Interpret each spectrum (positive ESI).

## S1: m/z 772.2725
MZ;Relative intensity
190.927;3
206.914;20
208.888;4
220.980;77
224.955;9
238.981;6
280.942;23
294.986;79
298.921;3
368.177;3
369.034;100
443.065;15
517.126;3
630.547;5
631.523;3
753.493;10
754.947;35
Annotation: Reads as siloxane background ion. This scan alone may not settle the call. Elutes at 1429 s.

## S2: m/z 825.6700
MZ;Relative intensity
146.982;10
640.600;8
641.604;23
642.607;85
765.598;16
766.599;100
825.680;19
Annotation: Best ion formula, uncertain: C46H93N2NaO6P+. The selected precursor is its M+2 isotope peak. Elutes at 1429 s.

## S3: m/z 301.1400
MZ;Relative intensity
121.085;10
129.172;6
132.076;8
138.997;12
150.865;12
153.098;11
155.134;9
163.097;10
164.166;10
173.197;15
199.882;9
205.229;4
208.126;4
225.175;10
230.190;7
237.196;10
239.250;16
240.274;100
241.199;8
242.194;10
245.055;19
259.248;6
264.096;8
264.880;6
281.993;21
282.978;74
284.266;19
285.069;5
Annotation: Ion formula C16H22NaO4+; adduct and structure open. This ion alone may not settle the call. Elutes at 1432 s.

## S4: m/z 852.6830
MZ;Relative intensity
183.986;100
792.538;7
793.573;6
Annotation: Best ion formula, uncertain: C50H95NO7P+. This scan alone may not settle the call. Elutes at 1436 s.

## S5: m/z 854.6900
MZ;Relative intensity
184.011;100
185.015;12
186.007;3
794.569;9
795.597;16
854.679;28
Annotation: Best ion formula, uncertain: C50H95NO7P+. The selected precursor is its M+2 isotope peak. Elutes at 1437 s.

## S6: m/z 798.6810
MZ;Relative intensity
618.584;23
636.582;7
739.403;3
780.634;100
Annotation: Ion formula C47H92NO8+; adduct and structure open. This scan alone may not settle the call. Much of the strong signal is not assigned to this ion. Elutes at 1439 s.

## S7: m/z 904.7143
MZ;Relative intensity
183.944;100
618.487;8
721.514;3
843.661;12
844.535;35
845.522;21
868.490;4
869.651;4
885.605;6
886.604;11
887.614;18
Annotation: Best ion formula, uncertain: C54H99NO7P+. This scan alone may not settle the call. Much of the strong signal is not assigned to this ion. Elutes at 1440 s.

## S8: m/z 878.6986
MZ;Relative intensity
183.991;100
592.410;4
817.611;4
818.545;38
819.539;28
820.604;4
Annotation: Best ion formula, uncertain: C52H97NO7P+. This scan alone may not settle the call. Elutes at 1442 s.

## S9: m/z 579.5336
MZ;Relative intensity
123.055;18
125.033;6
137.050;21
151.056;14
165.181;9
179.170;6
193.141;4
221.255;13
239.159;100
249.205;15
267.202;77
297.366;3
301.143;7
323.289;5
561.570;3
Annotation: Ion formula C37H71O4+; adduct and structure open. This scan alone may not settle the call. Elutes at 1448 s.

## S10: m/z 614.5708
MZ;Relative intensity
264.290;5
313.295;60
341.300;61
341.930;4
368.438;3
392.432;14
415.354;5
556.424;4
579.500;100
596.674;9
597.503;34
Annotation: Best ion formula, uncertain: C37H76NO5+. Elutes at 1450 s.

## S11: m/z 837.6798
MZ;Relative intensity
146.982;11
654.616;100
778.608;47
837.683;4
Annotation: Probably SM 42:1;O2, C47H95N2O6P, as [M+Na]+. Elutes at 1453 s.
Assigned peaks: 146.982: C2H5NaO4P+; 654.616: C42H81NNaO2+; 778.608: C44H86NNaO6P+ loss of C3H9N; 837.683: C47H95N2NaO6P+ precursor

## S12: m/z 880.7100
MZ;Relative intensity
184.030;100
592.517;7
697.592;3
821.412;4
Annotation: Best ion formula, uncertain: C52H99NO7P+. This scan alone may not settle the call. Elutes at 1455 s.

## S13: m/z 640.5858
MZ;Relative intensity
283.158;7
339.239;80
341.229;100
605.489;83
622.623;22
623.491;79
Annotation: Best ion formula, uncertain: C39H78NO5+. Elutes at 1455 s.

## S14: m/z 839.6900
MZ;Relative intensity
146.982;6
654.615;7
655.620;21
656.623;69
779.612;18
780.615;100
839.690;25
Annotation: Best ion formula, uncertain: C47H95N2NaO6P+. The selected precursor is its M+2 isotope peak. Elutes at 1458 s.

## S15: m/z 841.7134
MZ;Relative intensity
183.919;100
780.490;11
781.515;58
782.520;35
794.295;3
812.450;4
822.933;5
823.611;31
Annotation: Best ion formula, uncertain: C49H98N2O6P+. This scan alone may not settle the call. Much of the strong signal is not assigned to this ion. Elutes at 1460 s.

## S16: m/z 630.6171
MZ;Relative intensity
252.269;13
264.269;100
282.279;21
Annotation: Tentatively the lipid Cer 42:2;O2 (C42H81NO3, [M+H-H2O]+). Elutes at 1463 s.
Assigned peaks: 252.269: C17H34N+; 264.269: C18H34N+; 282.279: C18H36NO+

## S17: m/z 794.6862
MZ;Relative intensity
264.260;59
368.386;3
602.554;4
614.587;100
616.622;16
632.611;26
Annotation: Probably HexCer 42:1;O2, C48H93NO8, as [M+H-H2O]+. This scan alone may not settle the call. Elutes at 1465 s.
Assigned peaks: 614.587: C41H76NO2+

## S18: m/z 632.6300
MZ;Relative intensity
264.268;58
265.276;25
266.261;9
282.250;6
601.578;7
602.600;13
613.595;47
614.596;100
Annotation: Reads as inorganic or metal-containing ion. This scan alone may not settle the call. Elutes at 1466 s.

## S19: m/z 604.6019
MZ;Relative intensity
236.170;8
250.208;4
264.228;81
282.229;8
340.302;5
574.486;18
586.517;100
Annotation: Ion formula C40H78NO2+; adduct and structure open. This scan alone may not settle the call. Much of the strong signal is not assigned to this ion. Elutes at 1467 s.

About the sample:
Species: Homo sapiens
Mass spectrometer: LTQ Velos ETD
Preparation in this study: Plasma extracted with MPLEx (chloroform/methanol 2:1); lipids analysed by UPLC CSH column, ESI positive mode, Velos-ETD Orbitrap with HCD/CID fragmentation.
Sample metadata: material: blood plasma; method: LC-MS/MS lipidomics, positive mode; clinical group: undiagnosed disease network participant (proband or relative)
Project: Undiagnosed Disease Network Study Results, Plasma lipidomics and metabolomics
